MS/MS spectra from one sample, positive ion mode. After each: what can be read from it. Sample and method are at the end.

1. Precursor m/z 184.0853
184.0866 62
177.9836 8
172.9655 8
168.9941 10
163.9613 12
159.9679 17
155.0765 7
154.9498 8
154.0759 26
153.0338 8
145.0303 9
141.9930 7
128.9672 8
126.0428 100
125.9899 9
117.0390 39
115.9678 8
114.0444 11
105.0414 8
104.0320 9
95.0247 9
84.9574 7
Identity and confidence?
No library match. No confident formula. Precursor loses CH2O to 154.0759. It comes off at 57 s.

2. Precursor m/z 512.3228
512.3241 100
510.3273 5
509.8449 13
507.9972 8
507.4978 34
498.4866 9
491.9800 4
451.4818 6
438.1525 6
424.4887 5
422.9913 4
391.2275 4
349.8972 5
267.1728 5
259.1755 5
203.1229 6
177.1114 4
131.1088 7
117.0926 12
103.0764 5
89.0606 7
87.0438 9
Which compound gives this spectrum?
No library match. No confident formula. Fragments with one fitting formula: 89.0606 C4H9O2+, 87.0438 C4H7O2+. Often a marker: 89.0606 (polyethylene glycol unit); isomers are possible. It comes off at 355 s.

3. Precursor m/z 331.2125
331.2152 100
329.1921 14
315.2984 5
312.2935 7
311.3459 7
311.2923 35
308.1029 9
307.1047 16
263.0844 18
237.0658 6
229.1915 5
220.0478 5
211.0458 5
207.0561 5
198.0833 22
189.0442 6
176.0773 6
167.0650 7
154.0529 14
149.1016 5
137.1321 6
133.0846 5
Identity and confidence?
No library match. No confident formula. It comes off at 471 s.

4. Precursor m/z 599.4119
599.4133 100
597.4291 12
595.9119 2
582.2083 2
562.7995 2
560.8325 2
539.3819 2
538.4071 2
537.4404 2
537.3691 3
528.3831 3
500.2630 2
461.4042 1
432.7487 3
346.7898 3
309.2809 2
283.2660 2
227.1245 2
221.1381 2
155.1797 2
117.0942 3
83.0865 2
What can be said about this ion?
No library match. No confident formula. Fragments with one fitting formula: 155.1797 C11H23+, 83.0865 C6H11+. It comes off at 494 s.

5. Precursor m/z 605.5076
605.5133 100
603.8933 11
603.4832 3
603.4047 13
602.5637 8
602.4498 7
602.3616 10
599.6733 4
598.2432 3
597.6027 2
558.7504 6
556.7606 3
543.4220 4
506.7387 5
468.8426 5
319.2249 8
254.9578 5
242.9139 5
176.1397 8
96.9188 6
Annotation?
Tentative composition C36H70NaO5+. This ion alone may not settle the call. It comes off at 567 s.

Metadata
Organism or sample type: Homo sapiens
Mass spectrometer: maXis
Clinical group: healthy
Material: facial skin swab
Extract: ethanol-water 1:1
Method: C18 reverse phase, ESI positive, maXis
Dataset: Shiseido skin samples
